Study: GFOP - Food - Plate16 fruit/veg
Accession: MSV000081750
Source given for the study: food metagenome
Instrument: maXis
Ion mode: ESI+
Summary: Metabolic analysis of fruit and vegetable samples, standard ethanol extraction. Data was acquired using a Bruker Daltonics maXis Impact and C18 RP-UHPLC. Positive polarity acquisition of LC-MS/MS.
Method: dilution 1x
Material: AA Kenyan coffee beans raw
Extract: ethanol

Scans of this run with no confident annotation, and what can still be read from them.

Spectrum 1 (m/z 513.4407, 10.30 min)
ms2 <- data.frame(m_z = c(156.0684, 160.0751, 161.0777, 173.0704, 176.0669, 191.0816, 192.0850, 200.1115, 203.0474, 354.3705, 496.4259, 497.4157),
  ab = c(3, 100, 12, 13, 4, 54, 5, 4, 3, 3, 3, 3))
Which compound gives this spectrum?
Tentatively N-[2-(5-hydroxy-1H-indol-3-yl)ethyl]tricosanamide, CCCCCCCCCCCCCCCCCCCCCCC(=O)NCCc1c[nH]c2ccc(O)cc12 or a related isomer (C33H56N2O2, [M+H]+).
Peaks: 191.0816 = C10H11N2O2+; 173.0704 = C10H9N2O+; 160.0751 = C10H10NO+
Ranked candidates for C33H56N2O2 [M+H]+: N-[2-(5-hydroxy-1H-indol-3-yl)ethyl]tricosanamide, CCCCCCCCCCCCCCCCCCCCCCC(=O)NCCc1c[nH]c2ccc(O)cc12 (0.68); something else (0.32)

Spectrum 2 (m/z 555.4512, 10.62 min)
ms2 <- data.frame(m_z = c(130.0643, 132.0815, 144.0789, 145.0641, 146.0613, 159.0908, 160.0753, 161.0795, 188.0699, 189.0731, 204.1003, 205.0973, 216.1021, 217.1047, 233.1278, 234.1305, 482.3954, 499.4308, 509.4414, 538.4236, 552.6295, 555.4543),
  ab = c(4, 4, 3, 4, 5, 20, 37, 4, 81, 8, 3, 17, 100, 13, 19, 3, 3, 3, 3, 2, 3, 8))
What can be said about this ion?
C35H59N2O3+; most likely C35H58N2O3 as [M+H]+. No structure assigned. Class: Carboxylic acids and derivatives.
Peaks: 555.4543 = C35H59N2O3+ (precursor); 233.1278 = C13H17N2O2+; 216.1021 = C13H14NO2+; 205.0973 = C11H13N2O2+; 188.0699 = C11H10NO2+; 160.0753 = C10H10NO+; 159.0908 = C10H11N2+; 145.0641 = C10H9O+
Ranked candidates for C35H58N2O3 [M+H]+: CCCCCCCCCCCCOC(=O)C(Cc1c[nH]c2ccccc12)NC(=O)CCCCCCCCCCC (0.13); 3-(1H-indol-3-yl)-2-(tetracosanoylamino)propanoic acid, CCCCCCCCCCCCCCCCCCCCCCCC(=O)NC(Cc1c[nH]c2ccccc12)C(=O)O (in silico) (0.04); CCCCCCCCCCCCCCCCCC(=O)NC(Cc1c[nH]c2ccccc12)C(=O)OCCCCCC (0.03); something else (0.80)

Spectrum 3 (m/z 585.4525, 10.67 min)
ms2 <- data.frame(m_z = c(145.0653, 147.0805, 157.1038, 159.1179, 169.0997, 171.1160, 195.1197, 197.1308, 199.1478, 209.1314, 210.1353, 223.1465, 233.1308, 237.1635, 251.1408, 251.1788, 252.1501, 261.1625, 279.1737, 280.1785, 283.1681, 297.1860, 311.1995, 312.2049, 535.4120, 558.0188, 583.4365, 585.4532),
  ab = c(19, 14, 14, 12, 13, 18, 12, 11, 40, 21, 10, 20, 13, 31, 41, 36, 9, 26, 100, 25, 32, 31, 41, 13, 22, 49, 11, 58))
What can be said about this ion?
Ion formula probably C37H61O5+.
Peaks: 585.4532 = C37H61O5+ (precursor); 311.1995 = C21H27O2+; 297.1860 = C20H25O2+; 279.1737 = C20H23O+; 251.1788 = C19H23+; 237.1635 = C18H21+; 199.1478 = C15H19+; 171.1160 = C13H15+; 159.1179 = C12H15+; 147.0805 = C10H11O+; 145.0653 = C10H9O+

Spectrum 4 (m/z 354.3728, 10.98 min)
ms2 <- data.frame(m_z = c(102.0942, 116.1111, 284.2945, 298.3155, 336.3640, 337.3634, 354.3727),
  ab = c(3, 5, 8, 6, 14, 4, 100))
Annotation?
Ion formula probably C23H48NO+. The call may need more than this one scan.
Peaks: 354.3727 = C23H48NO+ (precursor); 336.3640 = C23H46N+ (loss of H2O); 284.2945 = C18H38NO+ (loss of C5H10)
Ranked candidates for C23H47NO [M+H]+: CCCCCCCCCCCCCCCCCCCCCNC(C)=O (in silico) (0.08); N-icosyl-N-methylacetamide, CCCCCCCCCCCCCCCCCCCCN(C)C(C)=O (0.04); something else (0.88)

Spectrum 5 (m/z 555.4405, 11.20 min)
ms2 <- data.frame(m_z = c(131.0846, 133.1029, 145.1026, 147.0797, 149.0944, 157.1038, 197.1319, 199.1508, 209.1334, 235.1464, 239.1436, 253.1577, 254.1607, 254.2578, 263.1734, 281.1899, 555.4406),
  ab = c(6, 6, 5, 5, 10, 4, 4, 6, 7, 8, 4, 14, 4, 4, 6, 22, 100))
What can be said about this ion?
Ion formula probably C36H59O4+.

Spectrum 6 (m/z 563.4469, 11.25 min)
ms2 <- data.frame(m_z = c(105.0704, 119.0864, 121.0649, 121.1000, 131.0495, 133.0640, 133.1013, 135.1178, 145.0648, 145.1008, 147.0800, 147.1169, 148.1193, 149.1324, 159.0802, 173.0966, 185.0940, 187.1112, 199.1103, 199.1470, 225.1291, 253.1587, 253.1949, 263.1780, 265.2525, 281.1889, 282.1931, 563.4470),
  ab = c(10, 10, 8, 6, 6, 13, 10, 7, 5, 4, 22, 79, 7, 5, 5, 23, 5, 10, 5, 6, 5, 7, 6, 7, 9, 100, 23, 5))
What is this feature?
By mass alone: 147.1169 C11H15+, 133.1013 C10H13+, 121.0649 C8H9O+, 105.0704 C8H9+.

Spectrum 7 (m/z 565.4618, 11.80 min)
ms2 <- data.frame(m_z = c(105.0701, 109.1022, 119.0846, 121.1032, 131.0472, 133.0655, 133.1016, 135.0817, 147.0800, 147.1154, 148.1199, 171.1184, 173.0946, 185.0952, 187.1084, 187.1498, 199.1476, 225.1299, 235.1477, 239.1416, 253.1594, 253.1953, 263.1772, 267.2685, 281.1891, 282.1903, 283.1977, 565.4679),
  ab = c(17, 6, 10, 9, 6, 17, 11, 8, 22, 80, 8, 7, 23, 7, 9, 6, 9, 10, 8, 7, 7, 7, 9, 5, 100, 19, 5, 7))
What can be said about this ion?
Ion formula probably C38H61O3+.
Peaks: 565.4679 = C38H61O3+ (precursor); 281.1891 = C20H25O+; 267.2685 = C18H35O+; 253.1953 = C19H25+; 253.1594 = C18H21O+; 235.1477 = C18H19+; 199.1476 = C15H19+; 147.0800 = C10H11O+; 133.1016 = C10H13+; 133.0655 = C9H9O+; 109.1022 = C8H13+; 105.0701 = C8H9+
